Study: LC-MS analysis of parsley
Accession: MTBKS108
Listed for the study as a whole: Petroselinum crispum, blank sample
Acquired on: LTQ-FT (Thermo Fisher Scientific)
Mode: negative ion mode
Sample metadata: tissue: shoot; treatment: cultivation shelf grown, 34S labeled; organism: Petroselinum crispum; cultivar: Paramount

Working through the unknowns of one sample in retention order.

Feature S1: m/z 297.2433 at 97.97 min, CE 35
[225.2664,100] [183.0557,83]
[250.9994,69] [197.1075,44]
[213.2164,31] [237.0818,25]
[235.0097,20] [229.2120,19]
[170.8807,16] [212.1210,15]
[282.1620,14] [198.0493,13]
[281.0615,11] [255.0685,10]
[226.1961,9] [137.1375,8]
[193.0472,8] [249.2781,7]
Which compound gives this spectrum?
Tentative composition C18H33O3-. Much of the strong signal is not assigned to this ion.

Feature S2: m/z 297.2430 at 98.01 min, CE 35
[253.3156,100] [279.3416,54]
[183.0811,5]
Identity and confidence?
Tentative composition C18H33O3-. Much of the strong signal is not assigned to this ion.

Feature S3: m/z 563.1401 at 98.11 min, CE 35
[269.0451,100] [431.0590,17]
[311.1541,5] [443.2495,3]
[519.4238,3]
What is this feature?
Ion C26H27O14-, likely [M-H]- of C26H28O14; structure open. Estimated probability 0.79. The spectrum may be mixed.
Assigned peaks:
269.0451 C15H9O5-
Chance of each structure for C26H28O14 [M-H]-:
Apiin, O=c1cc(-c2ccc(O)cc2)oc2cc(OC3OC(CO)C(O)C(O)C3OC3OCC(O)(CO)C3O)cc(O)c12 0.30
O=c1cc(-c2ccc(O)cc2)oc2cc(OC3OC(CO)C(OC4OCC(O)(CO)C4O)C(O)C3O)cc(O)c12 0.05
O=c1cc(-c2ccc(OC3OC(CO)C(OC4OC(CO)C(O)C4O)C(O)C3O)cc2)oc2cc(O)cc(O)c12 0.04
O=c1cc(-c2ccc(O)cc2)oc2cc(OC3OC(CO)C(O)C(O)C3OC3OCC(O)C(O)C3O)cc(O)c12 0.04
lucidin 3-O-beta-primveroside, O=C1c2ccccc2C(=O)c2c1cc(OC1OC(COC3OCC(O)C(O)C3O)C(O)C(O)C1O)c(CO)c2O 0.04
something else 0.53

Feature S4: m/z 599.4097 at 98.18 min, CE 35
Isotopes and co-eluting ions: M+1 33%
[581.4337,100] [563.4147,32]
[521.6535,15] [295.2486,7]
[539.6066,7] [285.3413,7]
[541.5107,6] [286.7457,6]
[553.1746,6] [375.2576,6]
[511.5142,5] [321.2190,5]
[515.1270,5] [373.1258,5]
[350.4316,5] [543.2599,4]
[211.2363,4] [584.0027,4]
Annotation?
Tentative composition C40H55O4-. This scan alone may not settle the call. Much of the strong signal is not assigned to this ion.

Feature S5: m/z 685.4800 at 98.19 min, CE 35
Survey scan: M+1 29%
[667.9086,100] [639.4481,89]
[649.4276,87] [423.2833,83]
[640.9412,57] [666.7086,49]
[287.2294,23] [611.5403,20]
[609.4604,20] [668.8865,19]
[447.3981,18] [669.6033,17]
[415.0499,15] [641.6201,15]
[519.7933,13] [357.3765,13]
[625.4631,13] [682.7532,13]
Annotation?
Tentative composition C38H70O8P-. This scan alone may not settle the call. Much of the strong signal is not assigned to this ion.

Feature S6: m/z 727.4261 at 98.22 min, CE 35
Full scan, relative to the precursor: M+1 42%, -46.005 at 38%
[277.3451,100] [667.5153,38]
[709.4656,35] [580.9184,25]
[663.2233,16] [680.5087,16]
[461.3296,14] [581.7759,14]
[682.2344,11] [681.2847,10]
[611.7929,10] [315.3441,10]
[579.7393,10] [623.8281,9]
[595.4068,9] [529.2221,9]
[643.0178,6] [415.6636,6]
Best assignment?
Tentative composition C38H63O13-. Much of the strong signal is not assigned to this ion.

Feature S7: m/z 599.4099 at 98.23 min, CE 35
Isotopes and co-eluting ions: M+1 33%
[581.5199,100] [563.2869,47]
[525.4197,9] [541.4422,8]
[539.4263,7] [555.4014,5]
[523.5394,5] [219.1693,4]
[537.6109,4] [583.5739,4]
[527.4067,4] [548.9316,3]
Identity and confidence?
Tentative composition C40H55O4-. This scan alone may not settle the call. Much of the strong signal is not assigned to this ion.

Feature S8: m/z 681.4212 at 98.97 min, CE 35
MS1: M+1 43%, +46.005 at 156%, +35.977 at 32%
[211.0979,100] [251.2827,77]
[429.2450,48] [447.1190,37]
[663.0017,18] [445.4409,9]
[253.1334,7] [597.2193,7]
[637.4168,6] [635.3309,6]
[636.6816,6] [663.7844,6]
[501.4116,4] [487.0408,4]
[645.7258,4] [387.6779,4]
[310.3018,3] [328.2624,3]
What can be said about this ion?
Tentative composition C37H61O11-. Much of the strong signal is not assigned to this ion.

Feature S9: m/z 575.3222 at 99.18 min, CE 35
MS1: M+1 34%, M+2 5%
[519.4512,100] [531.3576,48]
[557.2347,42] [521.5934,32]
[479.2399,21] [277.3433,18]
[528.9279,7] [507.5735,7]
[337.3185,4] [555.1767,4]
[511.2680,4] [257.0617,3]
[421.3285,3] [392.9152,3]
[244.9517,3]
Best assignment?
Tentative composition C32H47O9-. Much of the strong signal is not assigned to this ion.

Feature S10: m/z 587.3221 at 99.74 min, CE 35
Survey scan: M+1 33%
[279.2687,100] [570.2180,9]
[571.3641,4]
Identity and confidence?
Ranked ion formulas (unconfirmed): C33H47O9- (score 0.62, explains 45%). Top candidate: [M-H]- of C33H48O9.

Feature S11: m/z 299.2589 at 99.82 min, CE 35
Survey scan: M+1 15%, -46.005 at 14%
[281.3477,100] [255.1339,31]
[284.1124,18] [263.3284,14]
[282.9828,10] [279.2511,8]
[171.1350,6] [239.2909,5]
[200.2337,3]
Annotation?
Tentative composition C18H35O3-. Much of the strong signal is not assigned to this ion.

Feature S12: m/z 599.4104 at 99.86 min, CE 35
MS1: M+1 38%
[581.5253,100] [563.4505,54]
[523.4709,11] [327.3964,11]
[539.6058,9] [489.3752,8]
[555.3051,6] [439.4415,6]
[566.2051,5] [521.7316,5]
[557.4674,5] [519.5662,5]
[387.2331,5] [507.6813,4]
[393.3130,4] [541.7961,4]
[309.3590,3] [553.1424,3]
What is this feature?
Tentative composition C40H55O4-. Much of the strong signal is not assigned to this ion.

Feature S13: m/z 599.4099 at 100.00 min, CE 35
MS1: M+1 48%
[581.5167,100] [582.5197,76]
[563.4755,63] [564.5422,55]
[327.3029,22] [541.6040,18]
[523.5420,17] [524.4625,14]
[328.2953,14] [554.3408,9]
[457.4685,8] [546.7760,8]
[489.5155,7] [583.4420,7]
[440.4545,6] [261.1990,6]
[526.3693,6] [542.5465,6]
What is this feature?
Tentative composition C40H55O4-. Much of the strong signal is not assigned to this ion.

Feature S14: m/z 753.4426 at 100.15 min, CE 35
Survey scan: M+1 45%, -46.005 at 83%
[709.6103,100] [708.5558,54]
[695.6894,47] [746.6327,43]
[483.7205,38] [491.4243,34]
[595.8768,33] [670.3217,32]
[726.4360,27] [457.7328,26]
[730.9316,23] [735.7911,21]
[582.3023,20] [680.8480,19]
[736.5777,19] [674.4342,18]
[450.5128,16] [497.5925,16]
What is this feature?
Tentative composition C40H65O13-. Much of the strong signal is not assigned to this ion.

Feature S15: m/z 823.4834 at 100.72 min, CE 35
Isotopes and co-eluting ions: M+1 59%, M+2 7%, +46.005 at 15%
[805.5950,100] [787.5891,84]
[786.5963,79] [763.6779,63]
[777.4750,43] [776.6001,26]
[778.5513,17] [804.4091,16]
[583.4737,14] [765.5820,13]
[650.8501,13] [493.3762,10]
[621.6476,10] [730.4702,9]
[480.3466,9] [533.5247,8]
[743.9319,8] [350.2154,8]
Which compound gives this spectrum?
Tentative composition C44H71O14-. Much of the strong signal is not assigned to this ion.

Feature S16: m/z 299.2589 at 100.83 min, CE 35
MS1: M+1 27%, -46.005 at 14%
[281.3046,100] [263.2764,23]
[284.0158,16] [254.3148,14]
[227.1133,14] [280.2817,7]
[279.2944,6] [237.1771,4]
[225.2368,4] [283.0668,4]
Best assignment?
Tentative composition C18H35O3-. Much of the strong signal is not assigned to this ion.

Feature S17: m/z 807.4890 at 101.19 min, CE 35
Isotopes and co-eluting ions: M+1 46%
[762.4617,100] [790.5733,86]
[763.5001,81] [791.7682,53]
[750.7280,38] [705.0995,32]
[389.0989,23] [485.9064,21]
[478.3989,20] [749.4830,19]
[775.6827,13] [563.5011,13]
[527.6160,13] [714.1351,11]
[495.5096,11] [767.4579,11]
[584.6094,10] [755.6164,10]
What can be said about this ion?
Tentative composition C44H71O13-. Much of the strong signal is not assigned to this ion.

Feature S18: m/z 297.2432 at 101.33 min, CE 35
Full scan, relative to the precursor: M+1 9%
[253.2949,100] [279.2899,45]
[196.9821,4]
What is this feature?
Tentative composition C18H33O3-. Much of the strong signal is not assigned to this ion.

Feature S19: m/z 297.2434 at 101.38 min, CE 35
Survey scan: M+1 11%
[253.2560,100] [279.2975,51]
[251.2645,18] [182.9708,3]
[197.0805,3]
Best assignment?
Composition C18H33O3-; not identified further.

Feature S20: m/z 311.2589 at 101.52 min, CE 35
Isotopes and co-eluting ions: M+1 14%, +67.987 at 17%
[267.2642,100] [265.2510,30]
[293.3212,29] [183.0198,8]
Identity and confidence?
Tentative composition C19H35O3-. Much of the strong signal is not assigned to this ion.

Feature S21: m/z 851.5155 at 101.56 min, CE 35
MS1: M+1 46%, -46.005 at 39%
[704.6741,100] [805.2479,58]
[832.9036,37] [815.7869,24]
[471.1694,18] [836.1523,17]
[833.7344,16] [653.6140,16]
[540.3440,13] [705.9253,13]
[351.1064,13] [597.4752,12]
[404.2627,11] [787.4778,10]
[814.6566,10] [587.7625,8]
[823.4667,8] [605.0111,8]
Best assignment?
Tentative composition C46H75O14-. Much of the strong signal is not assigned to this ion.

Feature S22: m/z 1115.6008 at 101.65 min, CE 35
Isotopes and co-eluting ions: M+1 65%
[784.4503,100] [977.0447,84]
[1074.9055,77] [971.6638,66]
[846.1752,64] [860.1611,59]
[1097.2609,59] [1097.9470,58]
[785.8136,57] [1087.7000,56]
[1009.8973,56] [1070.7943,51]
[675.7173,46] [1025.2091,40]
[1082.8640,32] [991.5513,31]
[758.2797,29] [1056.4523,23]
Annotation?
Tentative composition C56H91O22-. Much of the strong signal is not assigned to this ion.

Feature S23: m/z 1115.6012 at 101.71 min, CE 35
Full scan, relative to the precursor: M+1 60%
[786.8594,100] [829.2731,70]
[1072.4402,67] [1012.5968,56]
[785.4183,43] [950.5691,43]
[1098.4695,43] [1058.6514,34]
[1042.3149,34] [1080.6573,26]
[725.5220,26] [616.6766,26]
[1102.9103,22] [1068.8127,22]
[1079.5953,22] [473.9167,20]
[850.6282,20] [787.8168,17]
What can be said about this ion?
Tentative composition C56H91O22-. Much of the strong signal is not assigned to this ion.

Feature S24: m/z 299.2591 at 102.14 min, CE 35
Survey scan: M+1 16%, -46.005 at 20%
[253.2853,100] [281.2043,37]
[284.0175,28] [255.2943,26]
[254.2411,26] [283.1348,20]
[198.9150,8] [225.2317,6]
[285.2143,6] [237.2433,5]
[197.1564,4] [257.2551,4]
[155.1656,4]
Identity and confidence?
Tentative composition C18H35O3-. Much of the strong signal is not assigned to this ion.

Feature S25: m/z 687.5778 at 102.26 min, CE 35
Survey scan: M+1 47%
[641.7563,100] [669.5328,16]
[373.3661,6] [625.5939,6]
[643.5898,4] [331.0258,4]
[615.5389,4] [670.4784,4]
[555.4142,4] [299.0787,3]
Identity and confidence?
Tentative composition C40H79O8-. Much of the strong signal is not assigned to this ion.
